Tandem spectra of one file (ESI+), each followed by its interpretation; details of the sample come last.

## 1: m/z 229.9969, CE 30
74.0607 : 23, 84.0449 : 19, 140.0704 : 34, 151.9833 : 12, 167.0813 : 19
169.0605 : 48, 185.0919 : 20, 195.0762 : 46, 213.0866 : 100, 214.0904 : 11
Fragments with one fitting formula: 74.0607 C3H8NO+. The spectrum may be mixed. Retention time: 5.2 min.

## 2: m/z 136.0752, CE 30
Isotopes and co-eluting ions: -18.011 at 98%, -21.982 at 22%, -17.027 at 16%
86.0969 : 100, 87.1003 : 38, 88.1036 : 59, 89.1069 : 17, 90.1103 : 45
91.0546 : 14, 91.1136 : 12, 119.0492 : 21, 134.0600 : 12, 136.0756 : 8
Ion formula C8H10NO+; adduct and structure open. May be an in-source fragment. Some main peaks are unassigned, so the spectrum may be mixed. Retention time: 5.3 min.

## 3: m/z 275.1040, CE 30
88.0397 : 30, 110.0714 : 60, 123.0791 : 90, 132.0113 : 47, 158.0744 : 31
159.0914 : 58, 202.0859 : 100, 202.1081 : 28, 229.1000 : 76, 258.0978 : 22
Losses from the precursor: CH2O2 to 229.1000. Fragments with one fitting formula: 159.0914 C10H11N2+, 110.0714 C5H8N3+, 88.0397 C3H6NO2+. Often a marker: 159.0914 (tryptophan immonium), 110.0714 (histidine immonium); isomers are possible. The spectrum may be mixed. Retention time: 5.4 min.

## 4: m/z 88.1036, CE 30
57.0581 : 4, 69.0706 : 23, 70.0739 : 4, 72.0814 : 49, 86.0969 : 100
Unknown. Retention time: 5.6 min.

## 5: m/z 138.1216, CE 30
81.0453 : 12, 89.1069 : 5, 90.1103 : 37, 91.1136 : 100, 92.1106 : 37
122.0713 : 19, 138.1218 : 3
Fragments with one fitting formula: 89.1069 C4H13N2+. Retention time: 5.6 min.

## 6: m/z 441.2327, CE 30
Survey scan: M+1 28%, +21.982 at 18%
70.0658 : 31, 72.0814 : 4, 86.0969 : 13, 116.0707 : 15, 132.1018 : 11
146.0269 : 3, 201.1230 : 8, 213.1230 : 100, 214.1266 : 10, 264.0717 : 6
Likely formula C20H32N4O7 ([M+H]+, ion C20H33N4O7+). Estimated probability 0.88. Retention time: 5.6 min.
Ranked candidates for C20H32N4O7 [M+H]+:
- CCC(C)C(NC(=O)C(N)CC(=O)O)C(=O)N1CCCC1C(=O)N1CCCC1C(=O)O (in silico) (4%)
- CC(C)CC(N)C(=O)NC(CC(=O)O)C(=O)N1CCCC1C(=O)N1CCCC1C(=O)O (in silico) (3%)
- CC(C)CC(NC(=O)C(N)CC(=O)O)C(=O)N1CCCC1C(=O)N1CCCC1C(=O)O (in silico) (3%)
- none of these (90%)
Peaks:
- 70.0658: C4H8N+
- 72.0814: C4H10N+
- 86.0969: C5H12N+
- 116.0707: C5H10NO2+
- 132.1018: C6H14NO2+
- 201.1230: C9H17N2O3+
- 213.1230: C10H17N2O3+

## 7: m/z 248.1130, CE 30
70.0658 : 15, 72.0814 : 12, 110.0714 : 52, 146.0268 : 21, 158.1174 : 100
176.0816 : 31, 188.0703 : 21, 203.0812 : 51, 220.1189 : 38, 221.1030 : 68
Losses from the precursor: HCN to 221.1030, CO to 220.1189, C6H8O6 to 72.0814. Fragments with one fitting formula: 110.0714 C5H8N3+, 72.0814 C4H10N+, 70.0658 C4H8N+. Often a marker: 110.0714 (histidine immonium), 70.0658 (proline immonium); isomers are possible. Retention time: 5.9 min.

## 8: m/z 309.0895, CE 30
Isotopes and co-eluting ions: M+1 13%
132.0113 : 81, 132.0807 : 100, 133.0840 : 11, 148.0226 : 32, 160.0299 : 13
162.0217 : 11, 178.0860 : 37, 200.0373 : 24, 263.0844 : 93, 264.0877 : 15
Candidate ion formulas, none certain: C14H17N2O4S+ (score 0.51, explains 79%). If right, neutral C14H16N2O4S, [M+H]+. If C14H17N2O4S+: fragments: 263.0844 C13H15N2O2S+, 200.0373 C8H10NO3S+, 178.0860 C10H12NO2+, 162.0217 C5H8NO3S+, 148.0226 C8H6NS+, 132.0807 C9H10N+, 132.0113 C4H6NO2S+. Losses from the precursor: CH2O2 to 263.0844. Retention time: 5.9 min.

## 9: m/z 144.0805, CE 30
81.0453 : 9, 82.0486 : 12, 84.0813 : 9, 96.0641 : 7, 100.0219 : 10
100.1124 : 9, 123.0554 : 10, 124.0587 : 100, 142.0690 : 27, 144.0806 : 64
No annotation. Retention time: 6.0 min.

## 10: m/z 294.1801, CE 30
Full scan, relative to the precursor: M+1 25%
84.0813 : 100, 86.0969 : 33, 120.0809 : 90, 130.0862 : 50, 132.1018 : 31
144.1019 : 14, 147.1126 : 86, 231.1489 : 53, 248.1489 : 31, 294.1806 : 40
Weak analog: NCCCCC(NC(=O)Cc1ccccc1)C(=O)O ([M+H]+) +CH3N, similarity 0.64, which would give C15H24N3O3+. Candidate ion formulas, none certain: C15H24N3O3+ (score 0.26, explains 84%). Fragments with one fitting formula: 147.1126 C6H15N2O2+, 144.1019 C7H14NO2+, 132.1018 C6H14NO2+, 130.0862 C6H12NO2+, 120.0809 C8H10N+, 86.0969 C5H12N+, 84.0813 C5H10N+. Often a marker: 120.0809 (phenylalanine immonium), 86.0969 (leucine or isoleucine immonium), 84.0813 (lysine or pipecolate immonium); isomers are possible. Retention time: 6.0 min.

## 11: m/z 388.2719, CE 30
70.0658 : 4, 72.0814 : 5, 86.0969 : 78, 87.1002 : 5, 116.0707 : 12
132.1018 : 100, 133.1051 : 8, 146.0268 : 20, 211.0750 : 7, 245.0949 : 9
Fragments with one fitting formula: 132.1018 C6H14NO2+, 116.0707 C5H10NO2+, 86.0969 C5H12N+. Often a marker: 86.0969 (leucine or isoleucine immonium); isomers are possible. Retention time: 6.0 min.

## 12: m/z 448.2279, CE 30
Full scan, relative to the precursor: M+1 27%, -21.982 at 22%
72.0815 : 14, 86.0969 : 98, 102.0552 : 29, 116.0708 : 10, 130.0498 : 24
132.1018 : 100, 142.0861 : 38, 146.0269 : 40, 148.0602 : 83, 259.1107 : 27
Fragments with one fitting formula: 142.0861 C7H12NO2+, 132.1018 C6H14NO2+, 130.0498 C5H8NO3+, 116.0708 C5H10NO2+, 102.0552 C4H8NO2+, 86.0969 C5H12N+, 72.0815 C4H10N+. Often a marker: 86.0969 (leucine or isoleucine immonium); isomers are possible. Retention time: 6.0 min.

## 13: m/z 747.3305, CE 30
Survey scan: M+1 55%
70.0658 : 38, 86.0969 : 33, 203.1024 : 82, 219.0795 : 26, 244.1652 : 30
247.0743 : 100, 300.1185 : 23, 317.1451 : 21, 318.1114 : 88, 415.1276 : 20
Fragments with one fitting formula: 86.0969 C5H12N+, 70.0658 C4H8N+. Often a marker: 86.0969 (leucine or isoleucine immonium), 70.0658 (proline immonium); isomers are possible. Retention time: 6.0 min.

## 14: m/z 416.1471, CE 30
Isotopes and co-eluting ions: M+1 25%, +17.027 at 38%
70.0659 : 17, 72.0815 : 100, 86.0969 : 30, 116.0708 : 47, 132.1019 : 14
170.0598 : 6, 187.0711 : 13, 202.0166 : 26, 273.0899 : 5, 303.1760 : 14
Fragments with one fitting formula: 132.1019 C6H14NO2+, 116.0708 C5H10NO2+, 86.0969 C5H12N+, 72.0815 C4H10N+, 70.0659 C4H8N+. Often a marker: 86.0969 (leucine or isoleucine immonium), 70.0659 (proline immonium); isomers are possible. Retention time: 6.0 min.

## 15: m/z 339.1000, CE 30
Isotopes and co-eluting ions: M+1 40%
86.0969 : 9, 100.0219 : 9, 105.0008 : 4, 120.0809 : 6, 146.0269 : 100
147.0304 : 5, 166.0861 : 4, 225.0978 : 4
Fragments with one fitting formula: 120.0809 C8H10N+, 86.0969 C5H12N+. Retention time: 6.0 min.

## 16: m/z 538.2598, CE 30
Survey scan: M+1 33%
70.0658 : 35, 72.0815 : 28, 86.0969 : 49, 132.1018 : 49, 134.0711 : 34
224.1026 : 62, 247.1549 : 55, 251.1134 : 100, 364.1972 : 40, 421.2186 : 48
Candidate ion formulas, none certain: C22H40N3O12+ (score 0.16, explains 94%). Fragments with one fitting formula: 134.0711 C7H8N3+, 132.1018 C6H14NO2+, 86.0969 C5H12N+, 72.0815 C4H10N+, 70.0658 C4H8N+. Often a marker: 86.0969 (leucine or isoleucine immonium), 70.0658 (proline immonium); isomers are possible. Retention time: 6.0 min.

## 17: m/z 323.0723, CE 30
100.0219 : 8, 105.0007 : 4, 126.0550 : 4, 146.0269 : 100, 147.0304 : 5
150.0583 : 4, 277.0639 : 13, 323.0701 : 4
Candidate ion formulas, none certain: C11H19N2O5S2+ (score 0.35, explains 80%). Retention time: 6.0 min.

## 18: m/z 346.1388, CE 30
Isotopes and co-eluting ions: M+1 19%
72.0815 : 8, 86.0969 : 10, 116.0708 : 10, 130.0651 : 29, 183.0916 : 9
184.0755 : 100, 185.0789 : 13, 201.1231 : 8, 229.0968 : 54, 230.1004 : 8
Candidate ion formulas, none certain: C17H20N3O5+ (score 0.85, explains 80%). If right, neutral C17H19N3O5, [M+H]+. If C17H20N3O5+: assigned ions: 229.0968 C13H13N2O2+, 184.0755 C12H10NO+, 183.0916 C12H11N2+, 130.0651 C9H8N+, 116.0708 C5H10NO2+, 86.0969 C5H12N+, 72.0815 C4H10N+. Retention time: 6.1 min.

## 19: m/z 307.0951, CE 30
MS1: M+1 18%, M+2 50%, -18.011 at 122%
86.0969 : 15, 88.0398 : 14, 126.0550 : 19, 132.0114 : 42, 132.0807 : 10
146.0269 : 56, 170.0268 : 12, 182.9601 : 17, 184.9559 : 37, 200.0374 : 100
Candidate ion formulas, none certain: C11H19N2O6S+ (score 0.37, explains 70%). Fragments with one fitting formula: 132.0807 C9H10N+, 126.0550 C6H8NO2+, 88.0398 C3H6NO2+, 86.0969 C5H12N+. Often a marker: 86.0969 (leucine or isoleucine immonium); isomers are possible. Retention time: 6.1 min.

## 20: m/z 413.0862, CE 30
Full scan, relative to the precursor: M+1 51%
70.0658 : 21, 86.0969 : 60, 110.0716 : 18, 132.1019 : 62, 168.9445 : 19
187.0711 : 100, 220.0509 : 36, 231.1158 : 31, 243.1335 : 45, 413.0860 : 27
Fragments with one fitting formula: 132.1019 C6H14NO2+, 110.0716 C5H8N3+, 86.0969 C5H12N+, 70.0658 C4H8N+. Often a marker: 110.0716 (histidine immonium), 86.0969 (leucine or isoleucine immonium), 70.0658 (proline immonium); isomers are possible. Retention time: 6.1 min.

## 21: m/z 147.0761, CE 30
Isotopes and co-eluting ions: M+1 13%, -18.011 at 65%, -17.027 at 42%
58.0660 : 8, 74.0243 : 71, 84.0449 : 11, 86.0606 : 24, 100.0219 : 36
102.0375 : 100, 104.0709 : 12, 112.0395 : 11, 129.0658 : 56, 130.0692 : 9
Likely formula C5H10N2O3 ([M+H]+, ion C5H11N2O3+). Estimated probability 0.96. Retention time: 6.1 min.
Ranked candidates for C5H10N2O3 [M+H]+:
- beta-Ureidoisobutyric acid, CC(CNC(N)=O)C(=O)O (25%)
- none of these (75%)
Peaks:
- 58.0660: C3H8N+ (C2H3NO3 lost)
- 74.0243: C2H4NO2+ (C3H7NO lost)
- 84.0449: C4H6NO+ (CH5NO2 lost)
- 86.0606: C4H8NO+ (CH3NO2 lost)
- 104.0709: C4H10NO2+ (HNCO lost)
- 112.0395: C5H6NO2+ (H2O + NH3 lost)
- 129.0658: C5H9N2O2+ (H2O lost)

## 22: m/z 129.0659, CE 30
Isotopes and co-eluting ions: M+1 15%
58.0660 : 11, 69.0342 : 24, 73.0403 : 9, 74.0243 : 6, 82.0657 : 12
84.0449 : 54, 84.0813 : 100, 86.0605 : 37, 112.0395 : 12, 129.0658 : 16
Ion formula C5H9N2O2+; adduct and structure open. Estimated probability 1.00. Retention time: 6.1 min.
Peaks:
- 58.0660: C3H8N+ (C2HNO2 lost)
- 69.0342: C4H5O+ (CH4N2O lost)
- 73.0403: C2H5N2O+ (C3H4O lost)
- 74.0243: C2H4NO2+ (C3H5N lost)
- 84.0449: C4H6NO+ (CH3NO lost)
- 86.0605: C4H8NO+ (HNCO lost)
- 112.0395: C5H6NO2+ (NH3 lost)
- 129.0658: C5H9N2O2+ (precursor)

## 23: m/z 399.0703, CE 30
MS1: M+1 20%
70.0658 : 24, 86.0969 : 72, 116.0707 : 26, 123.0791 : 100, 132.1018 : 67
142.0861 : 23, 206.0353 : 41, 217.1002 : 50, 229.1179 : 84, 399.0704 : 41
Fragments with one fitting formula: 132.1018 C6H14NO2+, 116.0707 C5H10NO2+, 86.0969 C5H12N+, 70.0658 C4H8N+. Often a marker: 86.0969 (leucine or isoleucine immonium), 70.0658 (proline immonium); isomers are possible. Retention time: 6.1 min.

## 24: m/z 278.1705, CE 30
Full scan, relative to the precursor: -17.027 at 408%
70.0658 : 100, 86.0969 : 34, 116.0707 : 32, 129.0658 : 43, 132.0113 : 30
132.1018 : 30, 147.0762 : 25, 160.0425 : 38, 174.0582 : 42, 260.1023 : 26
Fragments with one fitting formula: 147.0762 C5H11N2O3+, 132.1018 C6H14NO2+, 129.0658 C5H9N2O2+, 116.0707 C5H10NO2+, 86.0969 C5H12N+, 70.0658 C4H8N+. Often a marker: 86.0969 (leucine or isoleucine immonium), 70.0658 (proline immonium); isomers are possible. Retention time: 6.2 min.

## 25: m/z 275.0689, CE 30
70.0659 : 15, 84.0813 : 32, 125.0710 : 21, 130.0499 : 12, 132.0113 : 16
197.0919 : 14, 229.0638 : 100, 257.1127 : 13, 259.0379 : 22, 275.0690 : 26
Candidate ion formulas, none certain: C10H15N2O5S+ (score 0.78, explains 68%). If right, neutral C10H14N2O5S, [M+H]+. If C10H15N2O5S+: fragment formulas: 259.0379 C9H11N2O5S+, 229.0638 C9H13N2O3S+, 197.0919 C9H13N2O3+, 132.0113 C4H6NO2S+, 130.0499 C5H8NO3+, 125.0710 C6H9N2O+, 84.0813 C5H10N+, 70.0659 C4H8N+. Losses from the precursor: CH2O2 to 229.0638. The spectrum may be mixed. Retention time: 6.2 min.

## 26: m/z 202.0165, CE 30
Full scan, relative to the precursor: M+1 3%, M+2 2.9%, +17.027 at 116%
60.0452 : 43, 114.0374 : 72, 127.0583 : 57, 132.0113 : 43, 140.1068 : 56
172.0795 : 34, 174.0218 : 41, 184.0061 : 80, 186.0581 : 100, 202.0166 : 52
Ion formula C7H8NO4S+; adduct and structure open. Retention time: 6.3 min.

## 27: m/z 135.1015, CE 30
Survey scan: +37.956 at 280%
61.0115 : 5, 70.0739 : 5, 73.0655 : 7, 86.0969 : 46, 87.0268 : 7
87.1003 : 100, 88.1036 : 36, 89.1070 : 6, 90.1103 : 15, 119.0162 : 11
Fragments with one fitting formula: 86.0969 C5H12N+, 73.0655 C4H9O+. Often a marker: 86.0969 (leucine or isoleucine immonium); isomers are possible. Retention time: 6.3 min.

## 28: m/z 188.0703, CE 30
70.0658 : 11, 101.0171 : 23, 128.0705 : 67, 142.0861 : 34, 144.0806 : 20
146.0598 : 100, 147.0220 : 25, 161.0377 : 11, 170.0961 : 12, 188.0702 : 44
Ion formula C11H10NO2+; adduct and structure open. The spectrum may be mixed. Retention time: 6.3 min.

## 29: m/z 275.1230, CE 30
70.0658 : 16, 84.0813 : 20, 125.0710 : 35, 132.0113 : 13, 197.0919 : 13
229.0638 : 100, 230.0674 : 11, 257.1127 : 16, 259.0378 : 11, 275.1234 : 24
Best ion formula, uncertain: C11H19N2O6+. Another ion of the same compound would help confirm this. The spectrum may be mixed. Retention time: 6.3 min.

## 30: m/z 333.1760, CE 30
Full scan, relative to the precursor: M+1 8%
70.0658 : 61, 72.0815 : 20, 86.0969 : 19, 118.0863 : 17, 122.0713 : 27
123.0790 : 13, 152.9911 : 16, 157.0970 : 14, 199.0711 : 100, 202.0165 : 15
Fragments with one fitting formula: 122.0713 C6H8N3+, 118.0863 C5H12NO2+, 86.0969 C5H12N+, 72.0815 C4H10N+, 70.0658 C4H8N+. Often a marker: 70.0658 (proline immonium); isomers are possible. Retention time: 6.3 min.

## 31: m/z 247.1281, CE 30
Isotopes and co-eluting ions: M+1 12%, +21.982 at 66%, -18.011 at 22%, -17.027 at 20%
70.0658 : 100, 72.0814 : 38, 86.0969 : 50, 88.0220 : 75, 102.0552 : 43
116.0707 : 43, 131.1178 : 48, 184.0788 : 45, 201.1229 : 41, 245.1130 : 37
Best ion formula, uncertain: C10H19N2O5+. Estimated probability 0.58. Retention time: 6.3 min.
Peaks:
- 70.0658: C4H8N+
- 72.0814: C4H10N+
- 86.0969: C5H12N+
- 102.0552: C4H8NO2+
- 116.0707: C5H10NO2+
- 131.1178: C6H15N2O+
- 201.1229: C9H17N2O3+ (CH2O2 lost)

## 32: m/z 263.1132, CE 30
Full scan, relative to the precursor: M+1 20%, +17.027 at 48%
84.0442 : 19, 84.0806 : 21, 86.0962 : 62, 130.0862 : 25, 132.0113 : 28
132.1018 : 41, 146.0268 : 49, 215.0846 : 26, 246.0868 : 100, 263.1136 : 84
Losses from the precursor: NH3 to 246.0868. Fragments with one fitting formula: 132.1018 C6H14NO2+, 130.0862 C6H12NO2+, 86.0962 C5H12N+, 84.0806 C5H10N+, 84.0442 C4H6NO+. Often a marker: 86.0962 (leucine or isoleucine immonium), 84.0806 (lysine or pipecolate immonium), 84.0442 (glutamate or glutamine fragment); isomers are possible. Retention time: 6.3 min.

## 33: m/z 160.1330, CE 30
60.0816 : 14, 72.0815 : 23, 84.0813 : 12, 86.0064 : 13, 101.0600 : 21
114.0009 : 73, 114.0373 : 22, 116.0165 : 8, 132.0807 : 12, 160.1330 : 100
Best ion formula, uncertain: C8H18NO2+. This scan alone may not settle the call. The spectrum may be mixed. Retention time: 6.3 min.

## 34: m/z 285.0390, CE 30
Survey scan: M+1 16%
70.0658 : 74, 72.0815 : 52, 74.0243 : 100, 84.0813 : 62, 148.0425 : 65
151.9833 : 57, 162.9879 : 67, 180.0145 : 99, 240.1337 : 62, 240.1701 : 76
Fragments with one fitting formula: 84.0813 C5H10N+, 74.0243 C2H4NO2+, 72.0815 C4H10N+, 70.0658 C4H8N+. Often a marker: 84.0813 (lysine or pipecolate immonium), 70.0658 (proline immonium); isomers are possible. Retention time: 6.4 min.

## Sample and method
Organism: Mus musculus gut microbiota
Mass spectrometer: Thermo Q Exactive Orbitrap
Study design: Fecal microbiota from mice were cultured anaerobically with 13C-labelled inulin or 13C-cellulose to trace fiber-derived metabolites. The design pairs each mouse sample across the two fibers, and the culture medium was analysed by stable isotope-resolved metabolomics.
Treatment: 13C-cellulose
Dose: 4 g/L
Method: HILIC positive mode
Time: 24 h
Material: culture medium of fecal microbiota
Title: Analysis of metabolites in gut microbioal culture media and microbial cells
